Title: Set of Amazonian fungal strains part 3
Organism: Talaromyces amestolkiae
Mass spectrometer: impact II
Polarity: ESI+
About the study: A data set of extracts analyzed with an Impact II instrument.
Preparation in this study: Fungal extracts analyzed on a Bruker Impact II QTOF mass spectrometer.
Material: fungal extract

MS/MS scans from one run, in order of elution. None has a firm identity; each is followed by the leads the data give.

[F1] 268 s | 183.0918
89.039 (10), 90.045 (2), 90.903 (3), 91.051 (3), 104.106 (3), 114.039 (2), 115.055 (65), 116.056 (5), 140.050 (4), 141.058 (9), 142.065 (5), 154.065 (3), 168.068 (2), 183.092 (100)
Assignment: Likely Harman, Cc1nccc2c1[nH]c1ccccc12 (C12H10N2, [M+H]+). (p = 0.79).
Chance of each structure for C12H10N2 [M+H]+: Harman, Cc1nccc2c1[nH]c1ccccc12, p=79%; none of these, p=21%
Fragment ions: 89.039 C7H5+ (C5H6N2 lost); 115.055 C9H7+ (C3H4N2 lost); 140.050 C10H6N+ (C2H5N lost); 141.058 C10H7N+•; 142.065 C10H8N+ (C2H3N lost); 154.065 C11H8N+ (CH3N lost); 183.092 C12H11N2+ precursor

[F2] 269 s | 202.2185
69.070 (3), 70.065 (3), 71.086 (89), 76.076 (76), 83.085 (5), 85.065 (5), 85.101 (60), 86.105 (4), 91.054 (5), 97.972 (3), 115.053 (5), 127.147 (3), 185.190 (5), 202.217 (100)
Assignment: Ion C12H28NO+, likely [M+H]+ of C12H27NO; structure open. (p = 0.86).
Fragment ions: 71.086 C5H11+; 76.076 C3H10NO+; 83.085 C6H11+; 85.065 C5H9O+; 85.101 C6H13+; 185.190 C12H25O+ (NH3 lost); 202.217 C12H28NO+ precursor

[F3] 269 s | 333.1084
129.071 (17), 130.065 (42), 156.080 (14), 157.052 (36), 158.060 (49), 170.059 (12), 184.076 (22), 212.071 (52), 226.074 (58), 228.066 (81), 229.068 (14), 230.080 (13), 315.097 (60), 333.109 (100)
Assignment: Ranked ion formulas (unconfirmed): C16H17N2O6+ (76% of fragment height). Top candidate: [M+H]+ of C16H16N2O6. If C16H17N2O6+: fragment formulas: 315.097 C16H15N2O5+, 230.080 C13H12NO3+, 228.066 C13H10NO3+, 212.071 C13H10NO2+, 184.076 C12H10NO+, 170.059 C11H8NO+, 158.060 C10H8NO+, 130.065 C9H8N+, 129.071 C10H9+.

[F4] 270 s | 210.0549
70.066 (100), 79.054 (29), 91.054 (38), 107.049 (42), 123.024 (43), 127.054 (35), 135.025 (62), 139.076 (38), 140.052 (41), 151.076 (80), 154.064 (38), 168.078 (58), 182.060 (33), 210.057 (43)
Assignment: Composition C13H8NO2+; not identified further. A better scan would help confirm this.

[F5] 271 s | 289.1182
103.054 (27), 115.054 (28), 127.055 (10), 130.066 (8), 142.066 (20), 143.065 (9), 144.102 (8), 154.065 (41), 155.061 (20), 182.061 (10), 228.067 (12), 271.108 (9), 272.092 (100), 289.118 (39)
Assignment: Tentatively Penipyridone D, NC(=O)c1cn(CCO)c(C(O)c2ccccc2)cc1=O or a related isomer (C15H16N2O4, [M+H]+). (p = 0.52).
Chance of each structure for C15H16N2O4 [M+H]+: Penipyridone D, NC(=O)c1cn(CCO)c(C(O)c2ccccc2)cc1=O, p=39%; NC(=O)c1cnc(C(O)c2ccccc2)cc1OCCO, p=5%; none of these, p=56%
Fragment ions: 103.054 C8H7+; 115.054 C9H7+; 127.055 C10H7+; 130.066 C9H8N+; 142.066 C10H8N+; 154.065 C11H8N+; 155.061 C10H7N2+; 271.108 C15H15N2O3+ (H2O lost); 272.092 C15H14NO4+ (NH3 lost); 289.118 C15H17N2O4+ precursor

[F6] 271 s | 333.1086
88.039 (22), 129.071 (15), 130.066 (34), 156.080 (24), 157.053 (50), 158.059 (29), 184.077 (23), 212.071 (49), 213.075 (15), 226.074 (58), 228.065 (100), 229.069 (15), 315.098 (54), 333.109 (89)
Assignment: Mass differences fit H2O to 315.098. Low-mass fragments fit 88.039 C3H6NO2+.

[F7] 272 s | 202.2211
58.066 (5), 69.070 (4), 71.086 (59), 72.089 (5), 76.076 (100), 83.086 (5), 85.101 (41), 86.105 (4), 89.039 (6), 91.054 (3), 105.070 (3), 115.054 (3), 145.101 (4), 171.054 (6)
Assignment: No confident match or formula.

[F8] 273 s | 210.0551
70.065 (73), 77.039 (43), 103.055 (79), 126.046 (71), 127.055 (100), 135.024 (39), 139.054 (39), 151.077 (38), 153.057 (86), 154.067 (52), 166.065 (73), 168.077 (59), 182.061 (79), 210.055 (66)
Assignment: Ion formula probably C13H8NO2+.

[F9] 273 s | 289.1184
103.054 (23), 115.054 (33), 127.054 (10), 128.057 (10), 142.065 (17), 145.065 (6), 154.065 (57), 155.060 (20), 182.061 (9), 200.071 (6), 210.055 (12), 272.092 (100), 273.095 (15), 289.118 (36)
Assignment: Tentatively Penipyridone D, NC(=O)c1cn(CCO)c(C(O)c2ccccc2)cc1=O or a related isomer (C15H16N2O4, [M+H]+). (p = 0.52).
Chance of each structure for C15H16N2O4 [M+H]+: Penipyridone D, NC(=O)c1cn(CCO)c(C(O)c2ccccc2)cc1=O, p=40%; NC(=O)c1cnc(C(O)c2ccccc2)cc1OCCO, p=5%; none of these, p=55%
Fragment ions: 103.054 C8H7+; 115.054 C9H7+; 127.054 C10H7+; 142.065 C10H8N+; 145.065 C10H9O+; 154.065 C11H8N+; 155.060 C10H7N2+; 182.061 C12H8NO+; 200.071 C12H10NO2+ (C3H7NO2 lost); 210.055 C13H8NO2+ (C2H9NO2 lost); 272.092 C15H14NO4+ (NH3 lost); 289.118 C15H17N2O4+ precursor

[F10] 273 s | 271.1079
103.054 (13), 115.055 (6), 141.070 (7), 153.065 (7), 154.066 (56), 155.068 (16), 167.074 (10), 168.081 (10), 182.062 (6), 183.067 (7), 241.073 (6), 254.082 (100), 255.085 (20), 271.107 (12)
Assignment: Ion C15H15N2O3+, likely [M+H]+ of C15H14N2O3; structure open. (p = 0.77).
Fragment ions: 103.054 C8H7+; 115.055 C9H7+; 141.070 C11H9+; 153.065 C7H9N2O2+; 154.066 C11H8N+; 167.074 C12H9N+•; 168.081 C12H10N+; 254.082 C15H12NO3+ (NH3 lost); 271.107 C15H15N2O3+ precursor

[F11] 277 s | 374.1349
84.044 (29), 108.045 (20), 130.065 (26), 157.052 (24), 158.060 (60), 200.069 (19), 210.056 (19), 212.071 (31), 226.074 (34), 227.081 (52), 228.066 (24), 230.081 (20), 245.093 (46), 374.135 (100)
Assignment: Ion C18H20N3O6+, likely [M+H]+ of C18H19N3O6; structure open. (p = 0.75).
Fragment ions: 84.044 C4H6NO+; 108.045 C6H6NO+; 130.065 C9H8N+; 157.052 C10H7NO+•; 158.060 C10H8NO+; 210.056 C13H8NO2+; 212.071 C13H10NO2+; 226.074 C13H10N2O2+•; 227.081 C13H11N2O2+; 228.066 C13H10NO3+; 230.081 C13H12NO3+; 245.093 C13H13N2O3+; 374.135 C18H20N3O6+ precursor

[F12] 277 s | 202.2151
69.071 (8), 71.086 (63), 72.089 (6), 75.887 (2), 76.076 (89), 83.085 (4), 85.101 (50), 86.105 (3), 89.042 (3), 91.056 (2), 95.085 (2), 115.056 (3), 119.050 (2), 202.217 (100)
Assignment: Ion C12H28NO+, likely [M+H]+ of C12H27NO; structure open. (p = 0.86).
Fragment ions: 69.071 C5H9+; 71.086 C5H11+; 76.076 C3H10NO+; 83.085 C6H11+; 85.101 C6H13+; 202.217 C12H28NO+ precursor

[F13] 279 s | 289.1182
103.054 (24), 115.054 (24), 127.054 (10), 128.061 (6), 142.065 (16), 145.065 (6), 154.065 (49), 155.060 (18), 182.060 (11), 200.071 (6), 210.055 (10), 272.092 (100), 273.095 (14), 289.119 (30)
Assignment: Tentatively Penipyridone D, NC(=O)c1cn(CCO)c(C(O)c2ccccc2)cc1=O or a related isomer (C15H16N2O4, [M+H]+). (p = 0.52).
Chance of each structure for C15H16N2O4 [M+H]+: Penipyridone D, NC(=O)c1cn(CCO)c(C(O)c2ccccc2)cc1=O, p=40%; NC(=O)c1cnc(C(O)c2ccccc2)cc1OCCO, p=5%; none of these, p=55%
Fragment ions: 103.054 C8H7+; 115.054 C9H7+; 127.054 C10H7+; 142.065 C10H8N+; 145.065 C10H9O+; 154.065 C11H8N+; 155.060 C10H7N2+; 182.060 C12H8NO+; 200.071 C12H10NO2+ (C3H7NO2 lost); 210.055 C13H8NO2+ (C2H9NO2 lost); 272.092 C15H14NO4+ (NH3 lost); 289.119 C15H17N2O4+ precursor

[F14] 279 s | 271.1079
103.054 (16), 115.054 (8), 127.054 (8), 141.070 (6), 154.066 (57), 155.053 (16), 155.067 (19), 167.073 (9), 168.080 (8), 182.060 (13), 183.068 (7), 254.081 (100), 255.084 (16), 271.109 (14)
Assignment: Ion C15H15N2O3+, likely [M+H]+ of C15H14N2O3; structure open. (p = 0.78).
Fragment ions: 103.054 C8H7+; 115.054 C9H7+; 127.054 C10H7+; 141.070 C11H9+; 154.066 C11H8N+; 168.080 C12H10N+; 182.060 C12H8NO+ (C3H7NO2 lost); 254.081 C15H12NO3+ (NH3 lost); 271.109 C15H15N2O3+ precursor

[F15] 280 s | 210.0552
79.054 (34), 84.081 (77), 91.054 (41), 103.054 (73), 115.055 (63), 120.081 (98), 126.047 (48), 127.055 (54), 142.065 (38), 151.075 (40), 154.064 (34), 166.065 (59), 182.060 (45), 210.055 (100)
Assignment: Composition C13H8NO2+; not identified further. A better scan would help confirm this.

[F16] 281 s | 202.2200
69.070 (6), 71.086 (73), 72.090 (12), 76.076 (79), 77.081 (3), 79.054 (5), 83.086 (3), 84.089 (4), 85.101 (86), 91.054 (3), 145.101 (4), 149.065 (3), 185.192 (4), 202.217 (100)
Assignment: No confident match or formula.

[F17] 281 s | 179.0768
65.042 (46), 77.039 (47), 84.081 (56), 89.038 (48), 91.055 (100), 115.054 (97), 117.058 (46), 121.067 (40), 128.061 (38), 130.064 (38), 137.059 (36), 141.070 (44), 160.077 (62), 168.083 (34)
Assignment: No confident match or formula.

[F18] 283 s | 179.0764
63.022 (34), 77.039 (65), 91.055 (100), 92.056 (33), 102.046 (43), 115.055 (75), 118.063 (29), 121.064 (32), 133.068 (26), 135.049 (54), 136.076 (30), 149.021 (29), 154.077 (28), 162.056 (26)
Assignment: No annotation.

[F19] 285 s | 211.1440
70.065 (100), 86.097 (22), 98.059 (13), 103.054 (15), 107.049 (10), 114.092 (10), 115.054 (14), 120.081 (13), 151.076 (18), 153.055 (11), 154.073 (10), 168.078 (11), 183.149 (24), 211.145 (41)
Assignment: [M+H]+ of C11H18N2O2; probably Cyclo(proline-leucine), CC(C)CC1NC(=O)C2CCCN2C1=O or a near isomer. (p = 0.78).
Chance of each structure for C11H18N2O2 [M+H]+: Cyclo(proline-leucine), CC(C)CC1NC(=O)C2CCCN2C1=O, p=78%; none of these, p=22%
Fragment ions: 70.065 C4H8N+; 86.097 C5H12N+; 98.059 C5H8NO+; 103.054 C8H7+; 107.049 C7H7O+; 114.092 C6H12NO+ (C5H7NO lost); 115.054 C9H7+ (C2H12N2O2 lost); 120.081 C8H10N+ (C3H9NO2 lost); 151.076 C9H11O2+ (C2H8N2 lost); 183.149 C10H19N2O+ (CO lost); 211.145 C11H19N2O2+ precursor

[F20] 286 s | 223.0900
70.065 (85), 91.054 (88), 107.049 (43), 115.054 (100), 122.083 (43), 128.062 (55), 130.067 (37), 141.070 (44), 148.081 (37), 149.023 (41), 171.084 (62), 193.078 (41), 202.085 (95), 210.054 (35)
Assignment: Low-mass fragments fit 115.054 C9H7+, 107.049 C7H7O+, 91.054 C7H7+, 70.065 C4H8N+. Often a marker: 91.054 (benzyl or tropylium), 70.065 (proline immonium); isomers are possible.

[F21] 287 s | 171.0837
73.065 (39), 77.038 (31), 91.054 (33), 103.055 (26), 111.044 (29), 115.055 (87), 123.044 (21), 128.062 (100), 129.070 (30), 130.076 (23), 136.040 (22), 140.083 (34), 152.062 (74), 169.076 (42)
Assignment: Low-mass fragments fit 73.065 C4H9O+.

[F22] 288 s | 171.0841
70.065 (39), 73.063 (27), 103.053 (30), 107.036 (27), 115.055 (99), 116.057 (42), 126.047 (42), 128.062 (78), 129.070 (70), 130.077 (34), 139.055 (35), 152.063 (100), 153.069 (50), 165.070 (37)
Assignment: Unassigned.

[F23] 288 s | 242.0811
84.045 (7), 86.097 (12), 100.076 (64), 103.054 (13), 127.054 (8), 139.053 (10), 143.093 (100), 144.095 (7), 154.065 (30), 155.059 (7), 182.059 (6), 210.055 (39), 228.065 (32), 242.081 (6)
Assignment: Ion C14H12NO3+, likely [M+H]+ of C14H11NO3; structure open.

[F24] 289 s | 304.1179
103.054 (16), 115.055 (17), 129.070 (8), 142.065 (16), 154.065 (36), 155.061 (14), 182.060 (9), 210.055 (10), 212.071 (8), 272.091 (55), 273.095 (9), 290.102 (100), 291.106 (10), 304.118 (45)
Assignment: Ion C16H18NO5+, likely [M+H]+ of C16H17NO5; structure open. (p = 0.76).
Chance of each structure for C16H17NO5 [M+H]+: COC(=O)c1cn(CCO)c(C(O)c2ccccc2)cc1=O (in silico), p=12%; none of these, p=88%
Fragment ions: 103.054 C8H7+; 115.055 C9H7+; 129.070 C10H9+; 142.065 C10H8N+; 154.065 C11H8N+; 182.060 C12H8NO+; 210.055 C13H8NO2+ (C3H10O3 lost); 212.071 C13H10NO2+ (C3H8O3 lost); 272.091 C15H14NO4+ (CH4O lost); 290.102 C15H16NO5+ (CH2 lost); 304.118 C16H18NO5+ precursor

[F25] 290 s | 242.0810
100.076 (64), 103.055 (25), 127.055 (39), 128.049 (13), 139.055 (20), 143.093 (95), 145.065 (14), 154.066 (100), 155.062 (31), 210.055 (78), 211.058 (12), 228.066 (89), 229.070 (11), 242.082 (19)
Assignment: Ion C14H12NO3+, likely [M+H]+ of C14H11NO3; structure open. (p = 0.77).
Fragment ions: 103.055 C8H7+; 127.055 C10H7+; 128.049 C9H6N+; 139.055 C11H7+; 145.065 C10H9O+ (C4H3NO2 lost); 154.066 C11H8N+ (C3H4O3 lost); 210.055 C13H8NO2+ (CH4O lost); 228.066 C13H10NO3+ (CH2 lost); 242.082 C14H12NO3+ precursor

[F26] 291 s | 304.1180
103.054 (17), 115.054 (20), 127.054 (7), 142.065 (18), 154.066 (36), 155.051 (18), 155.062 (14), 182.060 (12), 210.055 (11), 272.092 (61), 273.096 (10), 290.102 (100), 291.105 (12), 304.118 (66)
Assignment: Ion C16H18NO5+, likely [M+H]+ of C16H17NO5; structure open. (p = 0.77).
Chance of each structure for C16H17NO5 [M+H]+: COC(=O)c1cn(CCO)c(C(O)c2ccccc2)cc1=O (in silico), p=12%; none of these, p=88%
Fragment ions: 103.054 C8H7+; 115.054 C9H7+; 127.054 C10H7+; 142.065 C10H8N+; 154.066 C11H8N+; 182.060 C12H8NO+; 210.055 C13H8NO2+ (C3H10O3 lost); 272.092 C15H14NO4+ (CH4O lost); 290.102 C15H16NO5+ (CH2 lost); 304.118 C16H18NO5+ precursor

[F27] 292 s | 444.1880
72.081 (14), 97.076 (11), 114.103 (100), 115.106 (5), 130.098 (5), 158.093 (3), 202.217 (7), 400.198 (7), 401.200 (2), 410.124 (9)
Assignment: Ranked ion formulas (unconfirmed): C19H31N3O7P+ (75% of fragment height). Low-mass fragments fit 114.103 C5H12N3+, 97.076 C5H9N2+, 72.081 C4H10N+.

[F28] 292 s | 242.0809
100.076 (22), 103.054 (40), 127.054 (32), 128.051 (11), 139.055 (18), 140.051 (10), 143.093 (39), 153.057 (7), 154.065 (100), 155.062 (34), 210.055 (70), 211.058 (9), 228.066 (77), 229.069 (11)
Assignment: Ion C14H12NO3+, likely [M+H]+ of C14H11NO3; structure open. (p = 0.76).
Fragment ions: 103.054 C8H7+; 127.054 C10H7+; 139.055 C11H7+; 154.065 C11H8N+ (C3H4O3 lost); 210.055 C13H8NO2+ (CH4O lost); 228.066 C13H10NO3+ (CH2 lost)

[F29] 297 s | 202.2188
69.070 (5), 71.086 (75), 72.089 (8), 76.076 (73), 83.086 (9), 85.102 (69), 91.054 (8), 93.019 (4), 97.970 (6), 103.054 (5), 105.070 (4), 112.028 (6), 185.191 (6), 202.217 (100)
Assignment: Ion C12H28NO+, likely [M+H]+ of C12H27NO; structure open. (p = 0.84).
Fragment ions: 69.070 C5H9+; 71.086 C5H11+; 76.076 C3H10NO+; 83.086 C6H11+; 85.102 C6H13+; 202.217 C12H28NO+ precursor
